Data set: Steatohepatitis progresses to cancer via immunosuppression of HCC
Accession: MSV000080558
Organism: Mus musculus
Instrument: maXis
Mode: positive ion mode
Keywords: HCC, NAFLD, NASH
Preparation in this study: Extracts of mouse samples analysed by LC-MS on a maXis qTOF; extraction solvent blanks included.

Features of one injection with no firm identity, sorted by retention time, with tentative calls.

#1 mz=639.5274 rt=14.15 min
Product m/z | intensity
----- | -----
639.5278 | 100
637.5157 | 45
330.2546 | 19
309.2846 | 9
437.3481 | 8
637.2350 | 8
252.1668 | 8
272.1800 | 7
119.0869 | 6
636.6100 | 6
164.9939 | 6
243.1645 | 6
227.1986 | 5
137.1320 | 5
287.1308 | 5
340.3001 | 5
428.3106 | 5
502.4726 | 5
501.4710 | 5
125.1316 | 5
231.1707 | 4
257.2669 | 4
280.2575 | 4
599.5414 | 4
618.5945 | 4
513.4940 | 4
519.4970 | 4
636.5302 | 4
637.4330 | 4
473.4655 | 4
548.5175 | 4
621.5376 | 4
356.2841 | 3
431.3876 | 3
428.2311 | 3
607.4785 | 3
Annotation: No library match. Formula: undetermined. Low-mass fragments fit 125.1316 C9H17+, 119.0869 C9H11+.

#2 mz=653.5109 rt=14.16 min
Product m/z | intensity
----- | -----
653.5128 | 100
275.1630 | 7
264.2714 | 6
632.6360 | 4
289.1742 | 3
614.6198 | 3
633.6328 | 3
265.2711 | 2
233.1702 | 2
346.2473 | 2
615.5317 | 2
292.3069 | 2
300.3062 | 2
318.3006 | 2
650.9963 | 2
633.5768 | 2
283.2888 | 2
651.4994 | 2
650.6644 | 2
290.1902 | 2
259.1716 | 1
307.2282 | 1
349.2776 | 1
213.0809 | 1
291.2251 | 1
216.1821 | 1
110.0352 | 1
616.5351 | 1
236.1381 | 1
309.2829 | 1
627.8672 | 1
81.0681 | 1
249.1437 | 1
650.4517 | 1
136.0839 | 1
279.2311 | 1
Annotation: Tentative composition C40H70NaO5+. Another ion of the same compound would help confirm this.

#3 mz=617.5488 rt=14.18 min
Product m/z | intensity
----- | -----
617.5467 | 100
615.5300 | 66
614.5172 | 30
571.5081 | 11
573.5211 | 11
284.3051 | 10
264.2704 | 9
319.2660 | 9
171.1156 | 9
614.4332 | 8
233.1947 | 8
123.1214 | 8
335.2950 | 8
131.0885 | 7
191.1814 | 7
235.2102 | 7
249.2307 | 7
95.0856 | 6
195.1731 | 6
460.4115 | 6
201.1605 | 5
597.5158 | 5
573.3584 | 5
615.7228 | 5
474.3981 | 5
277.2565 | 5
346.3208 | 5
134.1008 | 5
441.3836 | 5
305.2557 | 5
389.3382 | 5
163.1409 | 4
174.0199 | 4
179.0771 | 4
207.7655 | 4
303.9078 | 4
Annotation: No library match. Formula: undetermined. Precursor loses C2H6O to 571.5081. Low-mass fragments fit 95.0856 C7H11+.

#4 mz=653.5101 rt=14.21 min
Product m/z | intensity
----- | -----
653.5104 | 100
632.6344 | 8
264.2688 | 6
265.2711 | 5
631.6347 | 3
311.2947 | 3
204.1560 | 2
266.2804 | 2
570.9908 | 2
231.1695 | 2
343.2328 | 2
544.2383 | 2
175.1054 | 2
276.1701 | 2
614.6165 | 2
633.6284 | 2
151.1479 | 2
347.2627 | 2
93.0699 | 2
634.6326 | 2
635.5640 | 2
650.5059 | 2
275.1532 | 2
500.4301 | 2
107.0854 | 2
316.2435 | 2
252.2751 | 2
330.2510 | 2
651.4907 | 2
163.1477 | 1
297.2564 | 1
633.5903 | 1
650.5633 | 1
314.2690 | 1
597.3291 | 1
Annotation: Tentative composition C40H70NaO5+. Another ion of the same compound would help confirm this.

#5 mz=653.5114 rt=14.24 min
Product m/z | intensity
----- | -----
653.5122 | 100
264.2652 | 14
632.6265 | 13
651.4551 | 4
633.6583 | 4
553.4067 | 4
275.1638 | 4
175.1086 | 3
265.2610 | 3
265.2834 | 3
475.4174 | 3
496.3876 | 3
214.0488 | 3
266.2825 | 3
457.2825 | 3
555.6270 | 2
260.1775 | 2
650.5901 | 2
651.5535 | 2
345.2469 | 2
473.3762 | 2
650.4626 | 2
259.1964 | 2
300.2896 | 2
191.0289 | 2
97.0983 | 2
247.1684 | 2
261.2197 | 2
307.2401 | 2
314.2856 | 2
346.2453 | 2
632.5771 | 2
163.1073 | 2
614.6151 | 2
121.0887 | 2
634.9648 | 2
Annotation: Tentative composition C40H70NaO5+. Another ion of the same compound would help confirm this.

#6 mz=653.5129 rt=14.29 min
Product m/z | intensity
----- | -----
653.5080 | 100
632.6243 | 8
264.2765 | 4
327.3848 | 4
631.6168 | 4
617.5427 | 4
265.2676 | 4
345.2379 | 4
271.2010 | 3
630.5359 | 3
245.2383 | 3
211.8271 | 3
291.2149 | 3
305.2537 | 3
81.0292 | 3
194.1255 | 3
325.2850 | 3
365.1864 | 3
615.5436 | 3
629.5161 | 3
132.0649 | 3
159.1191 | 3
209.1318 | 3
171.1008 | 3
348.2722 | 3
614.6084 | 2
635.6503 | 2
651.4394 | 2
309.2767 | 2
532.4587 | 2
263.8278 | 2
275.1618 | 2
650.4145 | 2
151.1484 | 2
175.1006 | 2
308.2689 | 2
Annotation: Tentative composition C40H70NaO5+. Another ion of the same compound would help confirm this.

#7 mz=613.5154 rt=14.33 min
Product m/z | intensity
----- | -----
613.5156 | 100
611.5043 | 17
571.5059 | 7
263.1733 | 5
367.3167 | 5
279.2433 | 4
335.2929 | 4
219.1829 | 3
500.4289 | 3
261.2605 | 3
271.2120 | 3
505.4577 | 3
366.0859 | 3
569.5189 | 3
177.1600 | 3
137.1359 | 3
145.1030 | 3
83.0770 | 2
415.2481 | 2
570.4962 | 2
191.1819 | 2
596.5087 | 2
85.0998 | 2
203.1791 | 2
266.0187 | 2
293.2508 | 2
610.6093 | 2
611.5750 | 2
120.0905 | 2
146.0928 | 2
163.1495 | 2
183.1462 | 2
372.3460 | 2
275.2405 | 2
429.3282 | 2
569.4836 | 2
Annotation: Tentative composition C40H69O4+. A better scan would help confirm this.

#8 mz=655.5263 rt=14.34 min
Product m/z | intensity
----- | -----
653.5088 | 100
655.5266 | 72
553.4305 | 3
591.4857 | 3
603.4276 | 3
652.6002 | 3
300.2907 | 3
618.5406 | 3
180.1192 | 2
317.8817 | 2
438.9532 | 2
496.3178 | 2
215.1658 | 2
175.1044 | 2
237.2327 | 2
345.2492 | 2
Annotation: Tentative composition C40H72NaO5+. A better scan would help confirm this.
